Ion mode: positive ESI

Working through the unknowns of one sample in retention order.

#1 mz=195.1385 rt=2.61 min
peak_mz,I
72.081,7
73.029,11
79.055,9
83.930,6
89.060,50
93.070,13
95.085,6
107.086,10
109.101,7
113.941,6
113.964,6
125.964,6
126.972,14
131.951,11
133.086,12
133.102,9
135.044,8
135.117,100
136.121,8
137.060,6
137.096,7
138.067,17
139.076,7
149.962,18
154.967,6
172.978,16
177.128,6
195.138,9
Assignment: Neutral losses: C2H4O2 to 135.117. Likely formula C12H18O2 ([M+H]+, ion C12H19O2+).

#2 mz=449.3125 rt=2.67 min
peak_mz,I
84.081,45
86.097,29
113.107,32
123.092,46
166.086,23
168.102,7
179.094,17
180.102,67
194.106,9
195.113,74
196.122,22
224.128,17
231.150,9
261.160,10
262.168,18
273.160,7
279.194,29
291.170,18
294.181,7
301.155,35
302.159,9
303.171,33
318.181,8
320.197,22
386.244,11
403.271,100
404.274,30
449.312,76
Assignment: Neutral losses: C2H6O to 403.271. Small ions: 123.092 C7H11N2+, 113.107 C6H13N2+, 86.097 C5H12N+, 84.081 C5H10N+. Commonly read as 86.097 (leucine or isoleucine immonium), 84.081 (lysine or pipecolate immonium), though other structures fit. Tentative formulas, best first: C24H41N4O4+ (86% of fragment height).

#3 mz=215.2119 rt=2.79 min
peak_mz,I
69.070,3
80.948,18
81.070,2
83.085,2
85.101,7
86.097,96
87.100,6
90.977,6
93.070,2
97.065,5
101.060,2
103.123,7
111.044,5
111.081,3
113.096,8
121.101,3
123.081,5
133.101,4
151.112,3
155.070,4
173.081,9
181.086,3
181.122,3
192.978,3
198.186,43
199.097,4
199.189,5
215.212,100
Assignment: Neutral losses: NH3 to 198.186. Ion formula probably C12H27N2O+. This spectrum alone may not be enough to confirm it.

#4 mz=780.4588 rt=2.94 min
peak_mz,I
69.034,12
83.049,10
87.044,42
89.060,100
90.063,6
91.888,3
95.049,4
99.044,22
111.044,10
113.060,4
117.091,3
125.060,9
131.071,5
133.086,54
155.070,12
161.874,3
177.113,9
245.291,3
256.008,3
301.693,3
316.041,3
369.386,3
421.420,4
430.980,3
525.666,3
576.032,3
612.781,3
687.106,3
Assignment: Small ions: 155.070 C8H11O3+, 133.086 C6H13O3+, 111.044 C6H7O2+, 99.044 C5H7O2+, 89.060 C4H9O2+, 87.044 C4H7O2+, 83.049 C5H7O+, 69.034 C4H5O+. Commonly read as 133.086 (polyethylene glycol unit), 89.060 (polyethylene glycol unit), though other structures fit.

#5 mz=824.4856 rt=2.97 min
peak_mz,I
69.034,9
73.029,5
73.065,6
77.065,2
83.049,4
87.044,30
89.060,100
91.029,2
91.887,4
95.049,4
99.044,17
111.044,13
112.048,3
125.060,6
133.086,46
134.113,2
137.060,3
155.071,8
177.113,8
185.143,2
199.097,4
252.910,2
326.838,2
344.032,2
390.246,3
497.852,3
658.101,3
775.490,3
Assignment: Ion formula probably C36H74NO19+.
Ranked candidates for C36H70O19 [M+NH4]+: OCCOCCOCCOCCOCCOCCOCCOCCOC1COC2C(OCCOCCOCCOCCOCCOCCOCCO)COC12 (in silico) 9%; OCCOCCOCCOCCOCCOCCOCCOCCOCCOC1COC2C(OCCOCCOCCOCCOCCOCCO)COC12 (in silico) 3%; other 88%

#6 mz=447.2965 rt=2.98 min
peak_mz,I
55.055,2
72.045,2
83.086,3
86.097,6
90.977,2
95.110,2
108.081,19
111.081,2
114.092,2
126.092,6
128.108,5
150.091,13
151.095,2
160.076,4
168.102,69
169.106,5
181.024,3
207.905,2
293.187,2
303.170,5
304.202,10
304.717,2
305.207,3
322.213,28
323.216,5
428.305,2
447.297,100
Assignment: Ion formula probably C24H39N4O4+.

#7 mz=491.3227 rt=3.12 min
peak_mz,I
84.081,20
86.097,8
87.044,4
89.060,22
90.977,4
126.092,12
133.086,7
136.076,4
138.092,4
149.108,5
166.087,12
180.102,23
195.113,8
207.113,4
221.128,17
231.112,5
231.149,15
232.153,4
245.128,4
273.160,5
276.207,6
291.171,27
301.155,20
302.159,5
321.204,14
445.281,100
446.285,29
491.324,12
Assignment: Neutral losses: C2H6O to 445.281. Small ions: 133.086 C6H13O3+, 126.092 C7H12NO+, 89.060 C4H9O2+, 86.097 C5H12N+, 84.081 C5H10N+. Commonly read as 89.060 (polyethylene glycol unit), 84.081 (lysine or pipecolate immonium), though other structures fit. Tentative formulas, best first: C26H43N4O5+ (93% of fragment height).

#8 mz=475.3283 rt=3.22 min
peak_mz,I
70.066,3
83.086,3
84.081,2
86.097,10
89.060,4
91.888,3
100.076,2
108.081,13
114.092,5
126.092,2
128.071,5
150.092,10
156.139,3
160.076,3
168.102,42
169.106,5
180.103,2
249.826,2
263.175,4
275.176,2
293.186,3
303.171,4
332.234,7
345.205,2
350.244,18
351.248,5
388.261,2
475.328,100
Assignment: [M+H]+ of C26H42N4O4; best candidate, uncertain: CC1CN(C(C)CO)C(=O)Cc2cc(N(C)C)ccc2OC1CN(C)C(=O)NC1CCCCC1.
Ranked candidates for C26H42N4O4 [M+H]+: CC1CN(C(C)CO)C(=O)Cc2cc(N(C)C)ccc2OC1CN(C)C(=O)NC1CCCCC1 50%; other 50%

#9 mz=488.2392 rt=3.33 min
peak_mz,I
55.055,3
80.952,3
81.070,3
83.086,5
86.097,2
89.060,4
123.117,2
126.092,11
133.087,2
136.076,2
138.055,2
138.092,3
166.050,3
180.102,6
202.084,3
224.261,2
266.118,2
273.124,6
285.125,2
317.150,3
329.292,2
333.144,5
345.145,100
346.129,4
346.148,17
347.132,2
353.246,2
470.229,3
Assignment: Ion formula probably C25H34N3O7+.

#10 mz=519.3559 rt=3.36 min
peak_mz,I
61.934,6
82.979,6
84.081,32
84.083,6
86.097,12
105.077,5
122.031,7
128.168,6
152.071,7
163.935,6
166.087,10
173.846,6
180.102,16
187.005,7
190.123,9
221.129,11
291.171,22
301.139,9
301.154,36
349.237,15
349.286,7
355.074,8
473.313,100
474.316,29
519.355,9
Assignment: Small ions: 166.087 C9H12NO2+, 152.071 C8H10NO2+, 86.097 C5H12N+, 84.081 C5H10N+. Commonly read as 84.081 (lysine or pipecolate immonium), though other structures fit.

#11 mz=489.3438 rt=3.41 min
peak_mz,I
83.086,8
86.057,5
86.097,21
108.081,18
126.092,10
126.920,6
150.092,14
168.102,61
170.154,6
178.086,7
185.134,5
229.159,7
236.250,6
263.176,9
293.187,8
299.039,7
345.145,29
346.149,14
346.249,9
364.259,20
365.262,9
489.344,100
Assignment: Small ions: 170.154 C10H20NO+, 150.092 C9H12NO+, 126.092 C7H12NO+, 108.081 C7H10N+, 86.097 C5H12N+, 83.086 C6H11+. Commonly read as 86.097 (leucine or isoleucine immonium), though other structures fit.

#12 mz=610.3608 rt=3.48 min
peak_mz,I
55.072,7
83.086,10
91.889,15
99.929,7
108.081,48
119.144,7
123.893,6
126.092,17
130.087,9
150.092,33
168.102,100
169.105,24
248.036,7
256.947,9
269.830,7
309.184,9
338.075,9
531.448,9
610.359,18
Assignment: Ion formula probably C33H48N5O6+.

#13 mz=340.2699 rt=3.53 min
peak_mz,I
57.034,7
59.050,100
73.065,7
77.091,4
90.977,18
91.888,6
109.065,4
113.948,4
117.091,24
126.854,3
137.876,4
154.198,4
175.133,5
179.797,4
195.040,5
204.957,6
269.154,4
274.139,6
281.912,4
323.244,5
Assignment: Small ions: 117.091 C6H13O2+, 73.065 C4H9O+, 59.050 C3H7O+, 57.034 C3H5O+.

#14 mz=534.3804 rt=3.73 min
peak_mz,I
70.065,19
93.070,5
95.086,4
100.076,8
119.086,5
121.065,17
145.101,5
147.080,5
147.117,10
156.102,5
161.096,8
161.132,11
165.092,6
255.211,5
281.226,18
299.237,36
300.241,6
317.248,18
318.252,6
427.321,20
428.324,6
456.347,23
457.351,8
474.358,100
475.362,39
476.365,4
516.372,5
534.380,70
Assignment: Likely formula C31H51NO6 ([M+H]+, ion C31H52NO6+).

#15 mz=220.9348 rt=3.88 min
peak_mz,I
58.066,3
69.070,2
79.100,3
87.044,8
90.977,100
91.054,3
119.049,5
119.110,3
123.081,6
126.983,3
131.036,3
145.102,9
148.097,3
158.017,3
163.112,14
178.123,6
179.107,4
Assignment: Reads as inorganic or metal-containing ion. This scan alone may not settle the call.

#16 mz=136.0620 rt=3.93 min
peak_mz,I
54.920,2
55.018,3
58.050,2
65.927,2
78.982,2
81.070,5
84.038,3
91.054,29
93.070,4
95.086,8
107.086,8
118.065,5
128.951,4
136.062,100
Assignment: Ion formula probably C5H6N5+.

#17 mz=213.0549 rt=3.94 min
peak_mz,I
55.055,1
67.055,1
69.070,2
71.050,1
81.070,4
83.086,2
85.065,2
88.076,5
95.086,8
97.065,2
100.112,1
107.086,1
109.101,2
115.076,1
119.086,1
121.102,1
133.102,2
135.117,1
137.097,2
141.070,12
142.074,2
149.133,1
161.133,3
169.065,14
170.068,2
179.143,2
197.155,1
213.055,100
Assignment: Neutral losses: CO2 to 169.065. [M+H]+ of C13H8O3; probably urolithin B, O=c1oc2cc(O)ccc2c2ccccc12 or a near isomer.

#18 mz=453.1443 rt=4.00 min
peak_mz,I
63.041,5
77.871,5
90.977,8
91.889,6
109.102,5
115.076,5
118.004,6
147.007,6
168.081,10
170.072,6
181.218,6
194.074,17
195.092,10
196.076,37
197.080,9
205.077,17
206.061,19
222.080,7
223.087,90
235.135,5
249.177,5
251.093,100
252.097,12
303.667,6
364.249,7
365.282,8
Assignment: Tentatively CCCCc1nc(Cl)c(C(=O)O)n1Cc1ccc(-c2ccc(O)cc2-c2nn[nH]n2)cc1 or a related isomer (C22H21ClN6O3, [M+H]+). Class: Benzene and substituted derivatives.
Ranked candidates for C22H21ClN6O3 [M+H]+: CCCCc1nc(Cl)c(C(=O)O)n1Cc1ccc(-c2ccccc2-c2nn[nH]n2)c(O)c1 (in silico) 9%; CCCCc1nc(Cl)c(C(=O)O)n1Cc1ccc(-c2ccc(O)cc2-c2nn[nH]n2)cc1 8%; CCCCc1nc(Cl)c(C(=O)O)n1Cc1ccc(-c2cc(O)ccc2-c2nn[nH]n2)cc1 (in silico) 4%; other 79%

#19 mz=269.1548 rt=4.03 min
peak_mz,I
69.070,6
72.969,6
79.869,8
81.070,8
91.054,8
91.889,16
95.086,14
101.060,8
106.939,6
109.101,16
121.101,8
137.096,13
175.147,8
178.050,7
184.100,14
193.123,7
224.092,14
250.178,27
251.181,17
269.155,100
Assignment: Small ions: 137.096 C9H13O+, 121.101 C9H13+, 109.101 C8H13+, 95.086 C7H11+, 91.054 C7H7+, 81.070 C6H9+, 69.070 C5H9+. Commonly read as 91.054 (benzyl or tropylium), though other structures fit.
